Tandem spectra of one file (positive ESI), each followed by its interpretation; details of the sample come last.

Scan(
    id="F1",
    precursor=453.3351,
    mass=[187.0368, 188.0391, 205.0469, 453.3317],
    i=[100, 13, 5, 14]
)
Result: Tentative composition C28H46NaO3+. tR 10.7 min.
Annotated peaks: 187.0368 = C9H8NaO3+ | 453.3317 = C28H46NaO3+ (precursor)
Chance of each structure for C28H46O3 [M+Na]+: Cc1c(O)cc2c(c1C=O)OC(C)(CCCC(C)CCCC(C)CCCC(C)C)CC2 0.11 | Cc1cc(O)c(C=O)c2c1OC(C)(CCCC(C)CCCC(C)CCCC(C)C)CC2 0.10 | CC(=O)c1c(O)ccc2c1OC(C)(CCCC(C)CCCC(C)CCCC(C)C)CC2 0.06 | CC(=O)c1cc2c(cc1O)OC(C)(CCCC(C)CCCC(C)CCCC(C)C)CC2 0.04 | something else 0.69

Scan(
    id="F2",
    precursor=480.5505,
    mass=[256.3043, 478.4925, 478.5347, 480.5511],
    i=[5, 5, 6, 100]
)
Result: Ion formula C33H70N+; adduct and structure open. tR 12.2 min.

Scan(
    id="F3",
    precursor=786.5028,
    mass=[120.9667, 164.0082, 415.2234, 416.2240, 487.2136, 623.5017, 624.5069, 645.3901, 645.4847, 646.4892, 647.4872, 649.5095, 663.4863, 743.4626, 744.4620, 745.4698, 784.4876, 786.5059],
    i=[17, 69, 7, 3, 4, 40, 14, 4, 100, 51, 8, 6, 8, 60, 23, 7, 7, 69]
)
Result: Ion formula C43H74NNaO8P+; adduct and structure open. tR 13.0 min.

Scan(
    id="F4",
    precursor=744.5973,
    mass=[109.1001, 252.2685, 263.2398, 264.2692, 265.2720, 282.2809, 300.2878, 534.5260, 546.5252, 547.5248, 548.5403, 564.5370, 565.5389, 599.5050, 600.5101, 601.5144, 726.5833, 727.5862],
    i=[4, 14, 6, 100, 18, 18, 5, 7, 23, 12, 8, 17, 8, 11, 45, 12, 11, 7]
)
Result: Tentatively the lipid HexCer 36:1;O3 (C42H81NO9, [M+H]+). tR 10.9 min.
Annotated peaks: 252.2685 = C17H34N+ | 264.2692 = C18H34N+ | 534.5260 = C35H68NO2+ | 546.5252 = C36H68NO2+ | 547.5248 = C40H67+ | 548.5403 = C36H70NO2+ | 564.5370 = C36H70NO3+ | 599.5050 = C39H67O4+ | 600.5101 = C39H68O4+•

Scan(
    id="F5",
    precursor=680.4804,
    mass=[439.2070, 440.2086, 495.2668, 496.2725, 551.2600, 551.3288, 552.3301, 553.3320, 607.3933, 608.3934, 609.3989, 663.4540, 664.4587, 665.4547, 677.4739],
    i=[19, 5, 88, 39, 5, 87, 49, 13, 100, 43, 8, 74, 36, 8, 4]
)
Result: Likely Tris(2,4-di-tert-butylphenyl)phosphate, CC(C)(C)c1ccc(OP(=O)(Oc2ccc(C(C)(C)C)cc2C(C)(C)C)Oc2ccc(C(C)(C)C)cc2C(C)(C)C)c(C(C)(C)C)c1 (C42H63O4P, [M+NH4]+). Likely class: Organic phosphoric acids and derivatives. tR 11.8 min.
Annotated peaks: 495.2668 = C30H40O4P+ | 551.3288 = C34H48O4P+ | 607.3933 = C38H56O4P+ (loss of C4H11N) | 663.4540 = C42H64O4P+ (loss of NH3)
Chance of each structure for C42H63O4P [M+NH4]+: Tris(2,4-di-tert-butylphenyl)phosphate, CC(C)(C)c1ccc(OP(=O)(Oc2ccc(C(C)(C)C)cc2C(C)(C)C)Oc2ccc(C(C)(C)C)cc2C(C)(C)C)c(C(C)(C)C)c1 0.80 | something else 0.20

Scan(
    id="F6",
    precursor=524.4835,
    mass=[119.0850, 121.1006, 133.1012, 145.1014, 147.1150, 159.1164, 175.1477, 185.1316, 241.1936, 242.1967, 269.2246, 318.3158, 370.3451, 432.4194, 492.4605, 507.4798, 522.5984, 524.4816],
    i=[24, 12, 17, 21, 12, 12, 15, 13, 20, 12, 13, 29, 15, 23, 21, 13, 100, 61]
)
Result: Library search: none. Formula: undetermined. Fragments with one fitting formula: 159.1164 C12H15+, 145.1014 C11H13+, 133.1012 C10H13+, 119.0850 C9H11+. tR 12.2 min.

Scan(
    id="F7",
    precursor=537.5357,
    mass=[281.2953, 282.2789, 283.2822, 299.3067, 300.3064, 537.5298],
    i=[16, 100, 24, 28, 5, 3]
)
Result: [M+H]+ of C34H68N2O2; a weak lead is N-[2-(hexadecanoylamino)ethyl]hexadecanamide, CCCCCCCCCCCCCCCC(=O)NCCNC(=O)CCCCCCCCCCCCCCC or something close to it. Likely class: Fatty Acyls. tR 12.0 min.
Annotated peaks: 281.2953 = C18H37N2+ | 282.2789 = C18H36NO+ | 299.3067 = C18H39N2O+ | 537.5298 = C34H69N2O2+ (precursor)
Chance of each structure for C34H68N2O2 [M+H]+: N-[2-(hexadecanoylamino)ethyl]hexadecanamide, CCCCCCCCCCCCCCCC(=O)NCCNC(=O)CCCCCCCCCCCCCCC 0.68 | something else 0.32

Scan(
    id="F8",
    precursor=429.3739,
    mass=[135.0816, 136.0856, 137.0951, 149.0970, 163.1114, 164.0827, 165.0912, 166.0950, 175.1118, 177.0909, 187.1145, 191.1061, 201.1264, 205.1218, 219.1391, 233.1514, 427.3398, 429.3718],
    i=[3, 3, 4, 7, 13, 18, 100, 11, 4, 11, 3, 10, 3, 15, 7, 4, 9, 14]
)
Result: Likely formula C29H48O2 ([M+H]+, ion C29H49O2+). Likely class: Prenol lipids. tR 11.1 min.
Annotated peaks: 149.0970 = C10H13O+ | 163.1114 = C11H15O+ | 164.0827 = C10H12O2+• | 165.0912 = C10H13O2+ | 175.1118 = C12H15O+ | 177.0909 = C11H13O2+ | 191.1061 = C12H15O2+ | 205.1218 = C13H17O2+ | 219.1391 = C14H19O2+ | 429.3718 = C29H49O2+ (precursor)
Chance of each structure for C29H48O2 [M+H]+: C=C(C)CCCC(C)CCCC(C)CCCC1(C)CCc2c(C)c(O)c(C)c(C)c2O1 0.30 | C=C(C)C(CCC(C)CCCC(C)C)CCC1(C)CCc2c(C)c(O)c(C)c(C)c2O1 0.03 | something else 0.67

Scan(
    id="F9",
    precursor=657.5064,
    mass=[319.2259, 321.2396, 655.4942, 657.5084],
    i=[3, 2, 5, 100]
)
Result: Ion formula C39H70NaO6+; adduct and structure open. tR 11.0 min.
Annotated peaks: 321.2396 = C18H34NaO3+ | 657.5084 = C39H70NaO6+ (precursor)

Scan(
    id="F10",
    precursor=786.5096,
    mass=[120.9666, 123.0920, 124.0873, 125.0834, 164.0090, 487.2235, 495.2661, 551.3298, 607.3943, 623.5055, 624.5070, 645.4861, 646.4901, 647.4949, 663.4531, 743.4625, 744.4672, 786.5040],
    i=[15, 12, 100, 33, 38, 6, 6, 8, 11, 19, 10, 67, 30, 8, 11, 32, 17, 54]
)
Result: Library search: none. Formula: undetermined. Fragments with one fitting formula: 124.0873 C6H10N3+, 123.0920 C7H11N2+. tR 11.8 min.

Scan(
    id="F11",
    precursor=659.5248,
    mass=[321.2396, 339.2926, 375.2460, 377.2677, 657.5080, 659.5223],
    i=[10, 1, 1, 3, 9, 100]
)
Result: Tentative composition C39H72NaO6+. tR 11.3 min.
Annotated peaks: 321.2396 = C18H34NaO3+ | 659.5223 = C39H72NaO6+ (precursor)

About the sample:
Source given for the study: food metagenome
Instrument: maXis
Setting: food
Material: egg yolk, soft boiled, runny
Method: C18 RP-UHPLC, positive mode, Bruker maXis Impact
Food type: Egg_yolk_only_raw
Extract: ethanol
Data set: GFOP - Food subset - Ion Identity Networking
